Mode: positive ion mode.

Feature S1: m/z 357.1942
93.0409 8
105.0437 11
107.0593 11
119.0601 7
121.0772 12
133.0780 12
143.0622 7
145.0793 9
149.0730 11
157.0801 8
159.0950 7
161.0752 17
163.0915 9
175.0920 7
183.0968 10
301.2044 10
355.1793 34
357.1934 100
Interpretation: Tentative composition C19H25N4O3+. Another ion of the same compound would help confirm this. Elutes at 4.5 min.

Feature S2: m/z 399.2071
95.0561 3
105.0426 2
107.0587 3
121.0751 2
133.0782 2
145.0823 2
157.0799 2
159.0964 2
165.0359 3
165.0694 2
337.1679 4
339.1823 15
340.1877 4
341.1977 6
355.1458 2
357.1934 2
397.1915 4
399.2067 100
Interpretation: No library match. Formula: undetermined. Elutes at 4.2 min.

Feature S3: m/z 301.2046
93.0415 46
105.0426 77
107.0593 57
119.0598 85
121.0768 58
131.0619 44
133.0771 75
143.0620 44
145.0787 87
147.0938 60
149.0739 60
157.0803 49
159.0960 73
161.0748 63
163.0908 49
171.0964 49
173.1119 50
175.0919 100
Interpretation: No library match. Formula: undetermined. Elutes at 4.2 min.

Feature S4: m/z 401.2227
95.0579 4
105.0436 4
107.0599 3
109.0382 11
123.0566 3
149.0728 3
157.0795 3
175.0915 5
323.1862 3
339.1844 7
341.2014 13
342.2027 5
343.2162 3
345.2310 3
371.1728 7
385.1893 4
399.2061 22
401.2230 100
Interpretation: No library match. Formula: undetermined. Neutral losses: C2H4O2 to 341.2014. Fragments with one fitting formula: 107.0599 C6H7N2+. Elutes at 4.2 min.

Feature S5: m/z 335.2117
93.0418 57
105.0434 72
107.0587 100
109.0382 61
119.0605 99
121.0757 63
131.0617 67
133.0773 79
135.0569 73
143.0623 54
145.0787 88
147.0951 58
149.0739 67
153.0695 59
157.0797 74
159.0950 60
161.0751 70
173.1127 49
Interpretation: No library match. Formula: undetermined. Fragments with one fitting formula: 119.0605 C7H7N2+. Elutes at 4.2 min.

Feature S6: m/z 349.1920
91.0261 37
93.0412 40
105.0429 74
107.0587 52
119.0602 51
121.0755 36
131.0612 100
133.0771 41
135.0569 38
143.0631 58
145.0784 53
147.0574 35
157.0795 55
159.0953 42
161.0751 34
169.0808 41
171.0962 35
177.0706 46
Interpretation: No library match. Formula: undetermined. Fragments with one fitting formula: 119.0602 C7H7N2+. Elutes at 4.0 min.

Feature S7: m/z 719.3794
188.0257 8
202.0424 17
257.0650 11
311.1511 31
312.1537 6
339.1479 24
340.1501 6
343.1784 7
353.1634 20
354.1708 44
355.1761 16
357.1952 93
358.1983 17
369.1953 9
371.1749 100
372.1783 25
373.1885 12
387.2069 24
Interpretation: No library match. Candidate ion formulas, none certain: C34H59N2O12S+, score 0.20. Elutes at 4.1 min.

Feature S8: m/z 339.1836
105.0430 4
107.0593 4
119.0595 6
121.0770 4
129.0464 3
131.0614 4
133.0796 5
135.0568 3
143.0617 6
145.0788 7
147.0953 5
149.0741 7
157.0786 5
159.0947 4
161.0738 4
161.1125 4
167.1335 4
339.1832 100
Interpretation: Tentative composition C19H23N4O2+. This scan alone may not settle the call. Elutes at 4.2 min.

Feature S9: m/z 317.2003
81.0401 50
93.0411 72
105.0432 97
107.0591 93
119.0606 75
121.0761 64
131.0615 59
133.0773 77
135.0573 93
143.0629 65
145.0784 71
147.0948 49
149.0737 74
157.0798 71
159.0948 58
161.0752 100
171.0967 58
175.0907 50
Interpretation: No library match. Formula: undetermined. Fragments with one fitting formula: 119.0606 C7H7N2+. Elutes at 4.0 min.

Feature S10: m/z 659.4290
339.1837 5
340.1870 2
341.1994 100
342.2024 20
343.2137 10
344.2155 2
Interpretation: Tentative composition C40H60NaO6+. Another ion of the same compound would help confirm this. Much of the strong signal is not assigned to this ion. Elutes at 4.6 min.

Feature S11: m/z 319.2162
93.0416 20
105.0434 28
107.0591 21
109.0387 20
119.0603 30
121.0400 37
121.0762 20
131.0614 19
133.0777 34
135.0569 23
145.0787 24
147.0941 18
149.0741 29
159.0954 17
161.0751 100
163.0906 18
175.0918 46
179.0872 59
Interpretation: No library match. Formula: undetermined. Fragments with one fitting formula: 119.0603 C7H7N2+. Elutes at 4.5 min.

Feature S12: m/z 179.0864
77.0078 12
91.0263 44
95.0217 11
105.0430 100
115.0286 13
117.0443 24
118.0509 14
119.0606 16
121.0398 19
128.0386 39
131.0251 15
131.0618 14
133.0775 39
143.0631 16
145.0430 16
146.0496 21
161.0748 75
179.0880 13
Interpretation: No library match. Formula: undetermined. Neutral losses: H2O to 161.0748. Elutes at 4.4 min.

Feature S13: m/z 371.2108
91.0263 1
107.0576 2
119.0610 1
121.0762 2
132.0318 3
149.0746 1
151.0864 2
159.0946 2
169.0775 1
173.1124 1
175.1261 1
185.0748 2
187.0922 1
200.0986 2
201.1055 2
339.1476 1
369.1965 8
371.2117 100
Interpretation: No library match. Formula: undetermined. Fragments with one fitting formula: 151.0864 C8H11N2O+, 119.0610 C7H7N2+. Elutes at 4.5 min.

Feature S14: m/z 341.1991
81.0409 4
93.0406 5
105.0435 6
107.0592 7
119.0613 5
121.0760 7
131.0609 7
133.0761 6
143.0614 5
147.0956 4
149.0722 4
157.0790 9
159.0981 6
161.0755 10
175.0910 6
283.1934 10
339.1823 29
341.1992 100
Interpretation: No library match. Formula: undetermined. Elutes at 4.2 min.

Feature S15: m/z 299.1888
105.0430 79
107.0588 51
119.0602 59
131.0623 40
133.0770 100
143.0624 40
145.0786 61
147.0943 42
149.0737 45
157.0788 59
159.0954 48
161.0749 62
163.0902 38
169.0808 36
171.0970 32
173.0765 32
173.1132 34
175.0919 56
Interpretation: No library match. Formula: undetermined. Elutes at 4.2 min.

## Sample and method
Sample origin: Sarcophyton glaucum
MS platform: maXis
Preparation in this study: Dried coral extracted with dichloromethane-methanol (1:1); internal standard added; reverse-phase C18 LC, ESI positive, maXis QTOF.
Genotype: clade D
Material: soft coral tissue, dried
Extract: dichloromethane-methanol (1:1)
Method: C18 reverse phase, ESI positive, maXis
Latitude and longitude as deposited: 7.21 N, 134.38 E
Project: Sarcophyton coral samples from Palau
Keywords: coral
MassIVE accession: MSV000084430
